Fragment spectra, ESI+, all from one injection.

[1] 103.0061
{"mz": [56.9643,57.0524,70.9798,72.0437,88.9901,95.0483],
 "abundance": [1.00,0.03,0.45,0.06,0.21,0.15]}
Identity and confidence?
Probably not a sample metabolite as such: calcium adduct ion, CaC2H7O2+. Confidence 0.65. It comes off at 870 s.

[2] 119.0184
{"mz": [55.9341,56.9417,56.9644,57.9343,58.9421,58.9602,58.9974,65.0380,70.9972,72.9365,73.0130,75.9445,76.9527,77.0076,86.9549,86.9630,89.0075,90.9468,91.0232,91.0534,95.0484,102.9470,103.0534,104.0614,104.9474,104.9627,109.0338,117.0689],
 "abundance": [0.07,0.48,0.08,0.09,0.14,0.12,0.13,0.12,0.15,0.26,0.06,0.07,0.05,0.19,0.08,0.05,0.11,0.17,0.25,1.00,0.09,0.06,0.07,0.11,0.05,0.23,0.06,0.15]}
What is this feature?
Likely inorganic or metal-containing ion. This scan alone may not settle the call. Confidence 0.78. It comes off at 870 s.

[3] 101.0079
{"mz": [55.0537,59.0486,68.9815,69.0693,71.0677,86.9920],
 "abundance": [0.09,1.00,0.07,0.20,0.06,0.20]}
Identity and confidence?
Probably not a sample metabolite as such: magnesium adduct ion, MgC2H5O3+. This scan alone may not settle the call. Confidence 0.95. It comes off at 870 s.

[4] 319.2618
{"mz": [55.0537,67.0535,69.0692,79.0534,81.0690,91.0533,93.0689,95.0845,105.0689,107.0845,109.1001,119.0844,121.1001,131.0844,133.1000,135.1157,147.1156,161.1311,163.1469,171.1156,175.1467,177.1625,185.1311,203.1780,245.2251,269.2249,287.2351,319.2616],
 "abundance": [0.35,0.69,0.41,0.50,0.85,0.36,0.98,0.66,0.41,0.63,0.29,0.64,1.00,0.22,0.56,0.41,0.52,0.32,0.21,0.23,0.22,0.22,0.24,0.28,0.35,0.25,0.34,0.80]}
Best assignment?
Tentatively the lipid FA 20:3;O methyl ester (C21H36O3, [M+H-H2O]+). Confidence 0.74. It comes off at 871 s.
Peaks: 319.2616 = precursor; 287.2351 = C20H31O+ (loss of CH4O); 269.2249 = C20H29+ (loss of CH6O2); 245.2251 = C18H29+ (loss of C3H6O2); 203.1780 = C15H23+; 177.1625 = C13H21+; 175.1467 = C13H19+; 171.1156 = C13H15+; 163.1469 = C12H19+; 161.1311 = C12H17+; 147.1156 = C11H15+; 135.1157 = C10H15+; 133.1000 = C10H13+; 131.0844 = C10H11+; 121.1001 = C9H13+; 119.0844 = C9H11+; 109.1001 = C8H13+; 107.0845 = C8H11+; 105.0689 = C8H9+; 95.0845 = C7H11+; 93.0689 = C7H9+; 91.0533 = C7H7+; 81.0690 = C6H9+; 79.0534 = C6H7+; 69.0692 = C5H9+; 67.0535 = C5H7+; 55.0537 = C4H7+

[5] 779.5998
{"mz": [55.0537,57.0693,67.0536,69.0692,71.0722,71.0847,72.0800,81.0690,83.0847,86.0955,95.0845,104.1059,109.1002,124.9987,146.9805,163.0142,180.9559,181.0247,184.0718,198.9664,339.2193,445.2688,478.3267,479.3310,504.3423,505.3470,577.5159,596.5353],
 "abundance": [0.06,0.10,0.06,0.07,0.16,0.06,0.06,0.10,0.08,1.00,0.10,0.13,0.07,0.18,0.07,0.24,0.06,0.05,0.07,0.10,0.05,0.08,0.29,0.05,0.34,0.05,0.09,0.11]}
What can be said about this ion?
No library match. No formula scored well. By mass alone: 109.1002 C8H13+, 104.1059 C5H14NO+, 95.0845 C7H11+, 86.0955 C5H12N+, 83.0847 C6H11+, 81.0690 C6H9+, 72.0800 C4H10N+, 71.0847 C5H11+, 69.0692 C5H9+, 67.0536 C5H7+, 57.0693 C4H9+, 55.0537 C4H7+. It comes off at 871 s.

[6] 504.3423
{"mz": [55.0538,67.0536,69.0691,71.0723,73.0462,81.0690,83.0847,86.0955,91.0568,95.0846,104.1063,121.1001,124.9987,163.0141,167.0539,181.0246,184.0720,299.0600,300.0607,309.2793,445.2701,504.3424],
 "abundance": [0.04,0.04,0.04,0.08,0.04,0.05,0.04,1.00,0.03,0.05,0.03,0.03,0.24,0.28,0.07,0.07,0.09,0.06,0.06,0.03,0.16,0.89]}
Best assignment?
Ion formula probably C26H51NO6P+. Likely class: Glycerophospholipids. Confidence 0.84. It comes off at 872 s.
Peaks: 504.3424 = precursor; 184.0720 = C5H15NO4P+; 181.0246 = C5H10O5P+; 163.0141 = C5H8O4P+; 124.9987 = C2H6O4P+; 95.0846 = C7H11+; 86.0955 = C5H12N+; 81.0690 = C6H9+; 69.0691 = C5H9+

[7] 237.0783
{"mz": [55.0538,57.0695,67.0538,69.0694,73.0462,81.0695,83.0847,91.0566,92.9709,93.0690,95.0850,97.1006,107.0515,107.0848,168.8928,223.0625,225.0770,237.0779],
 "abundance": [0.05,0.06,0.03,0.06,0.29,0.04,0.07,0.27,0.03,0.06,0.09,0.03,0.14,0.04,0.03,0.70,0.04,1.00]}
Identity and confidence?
Likely siloxane background ion. Confidence 0.95. It comes off at 872 s.

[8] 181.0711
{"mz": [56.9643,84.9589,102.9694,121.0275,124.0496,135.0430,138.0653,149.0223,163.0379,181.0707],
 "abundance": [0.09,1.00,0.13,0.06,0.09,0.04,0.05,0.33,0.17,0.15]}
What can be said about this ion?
Ion formula probably C7H9N4O2+. This scan alone may not settle the call. Much of the strong signal is not assigned to this ion. It comes off at 873 s.

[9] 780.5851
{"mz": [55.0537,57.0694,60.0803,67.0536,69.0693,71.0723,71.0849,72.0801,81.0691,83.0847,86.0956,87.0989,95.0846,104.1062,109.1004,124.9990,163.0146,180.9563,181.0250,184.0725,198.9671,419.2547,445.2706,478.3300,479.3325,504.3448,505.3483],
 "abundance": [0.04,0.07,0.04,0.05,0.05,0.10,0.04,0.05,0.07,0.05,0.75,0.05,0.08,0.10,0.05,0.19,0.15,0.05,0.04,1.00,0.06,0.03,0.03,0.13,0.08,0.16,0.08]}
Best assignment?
Ion formula probably C45H83NO7P+. Likely class: Glycerophospholipids. This scan alone may not settle the call. Confidence 0.89. It comes off at 875 s.
Peaks: 184.0725 = C5H15NO4P+; 163.0146 = C5H8O4P+; 124.9990 = C2H6O4P+; 109.1004 = C8H13+; 104.1062 = C5H14NO+; 95.0846 = C7H11+; 86.0956 = C5H12N+; 83.0847 = C6H11+; 81.0691 = C6H9+; 72.0801 = C4H10N+; 69.0693 = C5H9+; 67.0536 = C5H7+; 57.0694 = C4H9+

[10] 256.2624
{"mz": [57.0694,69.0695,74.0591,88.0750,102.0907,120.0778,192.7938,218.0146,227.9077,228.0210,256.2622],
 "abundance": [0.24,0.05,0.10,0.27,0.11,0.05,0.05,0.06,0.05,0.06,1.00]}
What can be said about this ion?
Tentatively Palmitamide, CCCCCCCCCCCCCCCC(N)=O or a related isomer (C16H33NO, [M+H]+). Confidence 0.66. It comes off at 875 s.
Chance of each structure for C16H33NO [M+H]+: Palmitamide, CCCCCCCCCCCCCCCC(N)=O 0.49; other 0.51
Peaks: 256.2622 = precursor; 102.0907 = C5H12NO+; 88.0750 = C4H10NO+; 74.0591 = C3H8NO+; 69.0695 = C5H9+; 57.0694 = C4H9+

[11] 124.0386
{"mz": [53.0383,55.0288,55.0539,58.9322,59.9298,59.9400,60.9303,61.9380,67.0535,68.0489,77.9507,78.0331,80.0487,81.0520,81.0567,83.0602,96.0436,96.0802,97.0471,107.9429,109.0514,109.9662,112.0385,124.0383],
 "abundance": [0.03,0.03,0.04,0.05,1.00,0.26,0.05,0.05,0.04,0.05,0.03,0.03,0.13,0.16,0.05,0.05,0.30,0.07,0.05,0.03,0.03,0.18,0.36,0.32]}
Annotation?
Ion C6H6NO2+, likely [M+H]+ of C6H5NO2; structure open. It comes off at 877 s.

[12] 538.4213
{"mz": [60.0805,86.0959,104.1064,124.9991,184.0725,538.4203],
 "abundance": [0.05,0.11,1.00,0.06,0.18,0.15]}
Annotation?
Ion C28H61NO6P+, likely [M+H]+ of C28H60NO6P; structure open. Likely class: Glycerophospholipids. Confidence 0.88. It comes off at 878 s.
Peaks: 538.4203 = precursor; 184.0725 = C5H15NO4P+; 124.9991 = C2H6O4P+; 104.1064 = C5H14NO+; 86.0959 = C5H12N+; 60.0805 = C3H10N+

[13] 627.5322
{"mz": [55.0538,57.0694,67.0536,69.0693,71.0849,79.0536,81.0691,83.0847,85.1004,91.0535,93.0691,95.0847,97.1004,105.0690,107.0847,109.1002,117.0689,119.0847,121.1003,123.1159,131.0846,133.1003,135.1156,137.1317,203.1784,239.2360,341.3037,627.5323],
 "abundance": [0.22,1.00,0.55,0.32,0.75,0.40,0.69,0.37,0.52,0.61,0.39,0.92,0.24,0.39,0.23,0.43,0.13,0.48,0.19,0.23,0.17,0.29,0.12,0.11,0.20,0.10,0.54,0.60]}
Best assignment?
Ion formula probably C41H71O4+. Confidence 0.51. It comes off at 879 s.
Peaks: 627.5323 = precursor; 239.2360 = C16H31O+; 203.1784 = C15H23+; 137.1317 = C10H17+; 135.1156 = C10H15+; 133.1003 = C10H13+; 131.0846 = C10H11+; 123.1159 = C9H15+; 121.1003 = C9H13+; 119.0847 = C9H11+; 117.0689 = C9H9+; 109.1002 = C8H13+; 107.0847 = C8H11+; 105.0690 = C8H9+; 97.1004 = C7H13+; 95.0847 = C7H11+; 93.0691 = C7H9+; 91.0535 = C7H7+; 85.1004 = C6H13+; 83.0847 = C6H11+; 81.0691 = C6H9+; 79.0536 = C6H7+; 71.0849 = C5H11+; 69.0693 = C5H9+; 67.0536 = C5H7+; 57.0694 = C4H9+; 55.0538 = C4H7+

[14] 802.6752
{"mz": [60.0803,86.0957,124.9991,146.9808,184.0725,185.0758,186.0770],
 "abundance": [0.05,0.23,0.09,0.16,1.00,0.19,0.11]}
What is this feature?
Tentatively the lipid SM 40:2;O2 (C45H89N2O6P, [M+NH4]+). Another ion of the same compound would help confirm this. Confidence 0.66. It comes off at 879 s.
Peaks: 184.0725 = C5H15NO4P+; 124.9991 = C2H6O4P+; 86.0957 = C5H12N+; 60.0803 = C3H10N+

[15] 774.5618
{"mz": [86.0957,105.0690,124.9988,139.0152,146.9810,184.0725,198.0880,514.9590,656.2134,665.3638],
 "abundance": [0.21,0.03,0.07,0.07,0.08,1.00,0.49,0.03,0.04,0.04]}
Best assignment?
Probably PC 34:2;O, C42H80NO9P, as [M+H]+. Confidence 0.80. It comes off at 879 s.
Peaks: 198.0880 = C6H17NO4P+; 184.0725 = C5H15NO4P+; 139.0152 = C3H8O4P+; 124.9988 = C2H6O4P+; 86.0957 = C5H12N+

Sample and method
Sample origin: Homo sapiens
Mass spectrometer: Orbitrap Fusion Lumos
Preparation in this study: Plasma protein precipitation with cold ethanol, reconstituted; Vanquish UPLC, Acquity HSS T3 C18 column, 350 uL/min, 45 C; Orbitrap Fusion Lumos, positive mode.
Sample: extract: cold ethanol protein precipitation; group: suite 2 material B; method: C18 HSS T3, positive mode; material: plasma (NIST RM 8231 suite)
Data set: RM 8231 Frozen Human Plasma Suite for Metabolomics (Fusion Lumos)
